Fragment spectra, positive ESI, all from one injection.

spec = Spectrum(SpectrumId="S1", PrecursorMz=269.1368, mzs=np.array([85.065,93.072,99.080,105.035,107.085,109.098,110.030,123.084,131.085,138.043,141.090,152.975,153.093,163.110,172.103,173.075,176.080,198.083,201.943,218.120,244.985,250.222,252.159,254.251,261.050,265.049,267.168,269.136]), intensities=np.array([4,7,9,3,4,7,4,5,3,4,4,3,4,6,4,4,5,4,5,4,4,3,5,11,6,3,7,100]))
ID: Best ion formula, uncertain: C12H22NaO5+. Another ion of the same compound would help confirm this. tR 245 s.

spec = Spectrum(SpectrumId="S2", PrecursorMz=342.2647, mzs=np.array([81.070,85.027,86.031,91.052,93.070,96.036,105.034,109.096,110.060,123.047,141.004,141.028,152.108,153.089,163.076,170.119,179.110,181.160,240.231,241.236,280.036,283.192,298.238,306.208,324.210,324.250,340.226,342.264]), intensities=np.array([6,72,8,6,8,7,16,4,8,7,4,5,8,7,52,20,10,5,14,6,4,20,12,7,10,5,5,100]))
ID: Best ion formula, uncertain: C19H36NO4+. tR 231 s.

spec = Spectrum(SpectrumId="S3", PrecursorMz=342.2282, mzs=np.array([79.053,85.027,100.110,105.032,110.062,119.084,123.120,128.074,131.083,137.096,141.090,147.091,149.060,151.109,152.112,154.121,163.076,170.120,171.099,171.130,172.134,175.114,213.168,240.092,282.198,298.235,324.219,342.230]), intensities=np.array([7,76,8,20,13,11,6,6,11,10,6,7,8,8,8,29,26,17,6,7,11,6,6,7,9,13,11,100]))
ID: Best ion formula, uncertain: C18H32NO5+. A better scan would help confirm this. tR 230 s.

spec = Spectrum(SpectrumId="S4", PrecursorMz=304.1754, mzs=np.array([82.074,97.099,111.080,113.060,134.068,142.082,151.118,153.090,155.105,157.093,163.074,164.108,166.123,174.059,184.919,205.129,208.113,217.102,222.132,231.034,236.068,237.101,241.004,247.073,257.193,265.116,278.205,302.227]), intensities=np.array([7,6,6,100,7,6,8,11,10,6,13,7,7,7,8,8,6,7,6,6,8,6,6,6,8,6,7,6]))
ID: Best ion formula, uncertain: C14H26NO6+. A better scan would help confirm this. (p = 0.82). tR 238 s.
Fragment ions: m/z 166.123 C10H16NO+; m/z 164.108 C10H14NO+; m/z 113.060 C6H9O2+; m/z 111.080 C7H11O+

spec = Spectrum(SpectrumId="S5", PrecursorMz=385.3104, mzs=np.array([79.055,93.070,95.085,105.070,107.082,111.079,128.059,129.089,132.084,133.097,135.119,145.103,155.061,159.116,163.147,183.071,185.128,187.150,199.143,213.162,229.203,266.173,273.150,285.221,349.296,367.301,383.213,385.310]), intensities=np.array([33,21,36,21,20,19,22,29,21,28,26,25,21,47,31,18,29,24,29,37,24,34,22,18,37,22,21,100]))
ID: Composition C26H41O2+; not identified further. A better scan would help confirm this. Some main peaks are unassigned, so the spectrum may be mixed. tR 228 s.

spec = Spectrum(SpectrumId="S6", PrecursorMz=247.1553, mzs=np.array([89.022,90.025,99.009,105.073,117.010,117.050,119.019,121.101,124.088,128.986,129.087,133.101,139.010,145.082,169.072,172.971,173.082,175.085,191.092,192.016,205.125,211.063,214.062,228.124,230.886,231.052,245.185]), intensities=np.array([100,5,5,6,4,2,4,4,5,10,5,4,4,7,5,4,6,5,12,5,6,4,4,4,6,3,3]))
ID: Likely formula C12H22O5 ([M+H]+, ion C12H23O5+). A better scan would help confirm this. (p = 0.90). tR 244 s.
Chance of each structure for C12H22O5 [M+H]+: dibutyl (s)-malate, CCCCOC(=O)CC(O)C(=O)OCCCC: 15%; butyl 2-(2-butoxy-2-oxoethoxy)acetate, CCCCOC(=O)COCC(=O)OCCCC: 5%; none of these: 80%
Fragment ions: m/z 191.092 C8H15O5+ (loss of C4H8); m/z 133.101 C10H13+; m/z 121.101 C9H13+; m/z 89.022 C3H5O3+

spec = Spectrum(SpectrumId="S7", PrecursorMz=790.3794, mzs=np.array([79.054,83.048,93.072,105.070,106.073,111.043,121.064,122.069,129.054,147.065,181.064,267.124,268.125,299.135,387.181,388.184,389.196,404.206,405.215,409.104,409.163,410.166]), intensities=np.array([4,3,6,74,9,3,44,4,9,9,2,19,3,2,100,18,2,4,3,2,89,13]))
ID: Best ion formula, uncertain: C44H56NO12+. Another ion of the same compound would help confirm this. (p = 0.51). tR 242 s.
Fragment ions: m/z 409.163 C24H25O6+; m/z 387.181 C22H27O6+; m/z 267.124 C17H17NO2+•; m/z 147.065 C6H11O4+; m/z 129.054 C6H9O3+; m/z 121.064 C8H9O+; m/z 105.070 C8H9+

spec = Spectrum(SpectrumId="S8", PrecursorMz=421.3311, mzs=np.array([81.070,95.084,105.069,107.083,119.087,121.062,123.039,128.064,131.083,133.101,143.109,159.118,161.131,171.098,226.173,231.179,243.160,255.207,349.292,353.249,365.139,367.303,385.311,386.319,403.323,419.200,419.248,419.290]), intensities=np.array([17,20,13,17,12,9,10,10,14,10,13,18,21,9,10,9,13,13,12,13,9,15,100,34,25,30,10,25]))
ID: Best ion formula, uncertain: C26H45O4+. tR 229 s.

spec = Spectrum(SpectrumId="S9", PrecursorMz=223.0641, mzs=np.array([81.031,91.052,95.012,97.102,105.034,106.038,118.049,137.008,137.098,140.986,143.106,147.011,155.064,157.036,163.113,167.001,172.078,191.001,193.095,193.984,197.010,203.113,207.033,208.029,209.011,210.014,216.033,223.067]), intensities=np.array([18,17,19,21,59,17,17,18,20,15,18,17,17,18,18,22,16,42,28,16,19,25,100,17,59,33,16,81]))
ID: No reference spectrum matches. Formula: undetermined. Losses from the precursor: C4H8 to 167.001, SO3 to 143.106. Small ions: 143.106 C8H15O2+. tR 227 s.

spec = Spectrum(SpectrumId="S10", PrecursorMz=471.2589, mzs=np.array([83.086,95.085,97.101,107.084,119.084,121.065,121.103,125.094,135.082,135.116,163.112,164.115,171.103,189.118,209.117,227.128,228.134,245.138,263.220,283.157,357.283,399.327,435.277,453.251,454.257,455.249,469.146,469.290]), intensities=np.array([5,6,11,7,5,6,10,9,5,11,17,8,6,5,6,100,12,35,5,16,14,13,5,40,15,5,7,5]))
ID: Best ion formula, uncertain: C24H39O9+. (p = 0.61). tR 239 s.
Fragment ions: m/z 454.257 C24H38O8+•; m/z 245.138 C12H21O5+; m/z 227.128 C12H19O4+; m/z 209.117 C12H17O3+; m/z 163.112 C11H15O+; m/z 135.116 C10H15+; m/z 121.065 C8H9O+; m/z 97.101 C7H13+; m/z 95.085 C7H11+; m/z 83.086 C6H11+

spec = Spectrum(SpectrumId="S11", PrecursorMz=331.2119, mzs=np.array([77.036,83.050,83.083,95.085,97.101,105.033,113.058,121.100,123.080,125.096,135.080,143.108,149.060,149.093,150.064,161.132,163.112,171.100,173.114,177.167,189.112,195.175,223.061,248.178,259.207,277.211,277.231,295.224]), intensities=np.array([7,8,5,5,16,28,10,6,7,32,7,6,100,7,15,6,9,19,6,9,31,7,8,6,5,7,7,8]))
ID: Best ion formula, uncertain: C17H31O6+. (p = 0.59). tR 238 s.
Fragment ions: m/z 195.175 C13H23O+; m/z 189.112 C9H17O4+; m/z 163.112 C11H15O+; m/z 161.132 C12H17+; m/z 149.060 C9H9O2+; m/z 135.080 C9H11O+; m/z 125.096 C8H13O+; m/z 123.080 C8H11O+; m/z 105.033 C7H5O+; m/z 97.101 C7H13+; m/z 95.085 C7H11+; m/z 83.050 C5H7O+

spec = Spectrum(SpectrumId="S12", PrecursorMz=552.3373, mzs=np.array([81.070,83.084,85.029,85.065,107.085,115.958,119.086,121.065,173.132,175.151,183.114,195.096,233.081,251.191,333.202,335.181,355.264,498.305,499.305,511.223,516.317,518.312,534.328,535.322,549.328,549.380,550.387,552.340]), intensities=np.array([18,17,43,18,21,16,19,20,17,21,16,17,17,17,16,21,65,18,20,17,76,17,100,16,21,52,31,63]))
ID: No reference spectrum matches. Formula: undetermined. Losses from the precursor: 3 H2O to 498.305. Small ions: 121.065 C8H9O+, 119.086 C9H11+, 81.070 C6H9+. tR 229 s.

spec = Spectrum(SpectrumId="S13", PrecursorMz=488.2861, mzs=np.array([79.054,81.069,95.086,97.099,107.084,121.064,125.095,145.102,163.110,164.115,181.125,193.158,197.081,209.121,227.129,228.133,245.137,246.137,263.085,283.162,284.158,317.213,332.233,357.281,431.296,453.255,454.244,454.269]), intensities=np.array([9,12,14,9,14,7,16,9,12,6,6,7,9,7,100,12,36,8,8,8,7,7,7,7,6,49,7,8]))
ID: Best ion formula, uncertain: C24H42NO9+. Another ion of the same compound would help confirm this. (p = 0.75). tR 239 s.
Fragment ions: m/z 454.244 C23H36NO8+ (loss of CH6O); m/z 227.129 C12H19O4+; m/z 197.081 C10H13O4+; m/z 193.158 C13H21O+; m/z 145.102 C11H13+; m/z 125.095 C8H13O+; m/z 95.086 C7H11+; m/z 81.069 C6H9+; m/z 79.054 C6H7+

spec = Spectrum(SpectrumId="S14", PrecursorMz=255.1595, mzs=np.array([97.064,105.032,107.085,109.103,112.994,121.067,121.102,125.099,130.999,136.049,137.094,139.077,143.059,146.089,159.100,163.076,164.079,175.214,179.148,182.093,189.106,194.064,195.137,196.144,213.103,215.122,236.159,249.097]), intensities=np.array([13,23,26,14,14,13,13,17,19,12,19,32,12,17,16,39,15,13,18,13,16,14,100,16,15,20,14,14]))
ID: Best ion formula, uncertain: C14H23O4+. Some main peaks are unassigned, so the spectrum may be mixed. tR 230 s.

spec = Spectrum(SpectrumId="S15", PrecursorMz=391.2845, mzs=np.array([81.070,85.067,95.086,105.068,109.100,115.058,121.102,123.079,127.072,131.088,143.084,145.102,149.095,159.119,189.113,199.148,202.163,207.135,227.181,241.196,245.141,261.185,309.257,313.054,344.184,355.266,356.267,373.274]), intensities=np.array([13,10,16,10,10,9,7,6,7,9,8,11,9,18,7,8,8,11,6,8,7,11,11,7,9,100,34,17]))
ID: Best ion formula, uncertain: C24H39O4+. tR 236 s.

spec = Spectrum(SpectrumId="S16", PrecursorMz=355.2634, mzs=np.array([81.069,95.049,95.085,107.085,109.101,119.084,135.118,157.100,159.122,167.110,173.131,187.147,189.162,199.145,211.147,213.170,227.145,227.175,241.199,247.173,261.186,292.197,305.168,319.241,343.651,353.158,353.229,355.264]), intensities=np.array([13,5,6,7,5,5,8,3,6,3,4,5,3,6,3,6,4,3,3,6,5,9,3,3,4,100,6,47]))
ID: Composition C24H35O2+; not identified further. A better scan would help confirm this. Some main peaks are unassigned, so the spectrum may be mixed. tR 237 s.

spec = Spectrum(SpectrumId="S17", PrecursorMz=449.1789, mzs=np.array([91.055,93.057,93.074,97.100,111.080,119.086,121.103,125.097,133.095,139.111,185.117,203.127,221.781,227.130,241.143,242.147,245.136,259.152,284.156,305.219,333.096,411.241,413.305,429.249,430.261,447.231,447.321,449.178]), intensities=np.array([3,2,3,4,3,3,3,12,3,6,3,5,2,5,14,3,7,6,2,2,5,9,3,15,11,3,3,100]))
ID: Best ion formula, uncertain: C21H30NaO9+. A better scan would help confirm this. tR 228 s.

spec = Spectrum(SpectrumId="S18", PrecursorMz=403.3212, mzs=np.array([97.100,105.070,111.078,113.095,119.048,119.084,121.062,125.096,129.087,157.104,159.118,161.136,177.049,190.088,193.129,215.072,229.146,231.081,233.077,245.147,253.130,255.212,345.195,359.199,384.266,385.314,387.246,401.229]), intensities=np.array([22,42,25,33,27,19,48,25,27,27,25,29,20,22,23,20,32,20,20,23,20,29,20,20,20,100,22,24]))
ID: Best ion formula, uncertain: C26H43O3+. Some main peaks are unassigned, so the spectrum may be mixed. tR 230 s.

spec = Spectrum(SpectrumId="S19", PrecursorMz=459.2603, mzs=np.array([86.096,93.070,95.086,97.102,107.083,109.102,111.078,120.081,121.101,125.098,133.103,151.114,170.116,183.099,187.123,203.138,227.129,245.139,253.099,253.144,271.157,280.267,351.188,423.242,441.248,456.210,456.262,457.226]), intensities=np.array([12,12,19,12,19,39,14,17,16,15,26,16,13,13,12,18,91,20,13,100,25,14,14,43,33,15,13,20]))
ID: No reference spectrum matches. Formula: undetermined. Losses from the precursor: H2O to 441.248. Small ions: 121.101 C9H13+, 120.081 C8H10N+, 95.086 C7H11+, 93.070 C7H9+, 86.096 C5H12N+. Possible markers: 120.081 (phenylalanine immonium). tR 238 s.

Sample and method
Organism: Homo sapiens
Acquired on: maXis
Run details: material: stool; recent antibiotic use: <6 months; extract: ethanol extraction; clinical group: rotavirus vaccine non-responder
Study: CMI - UVA Fecal Metabolomics 10.11.2018
Keywords: CMI, GNPS, Fecal, Metabolomics
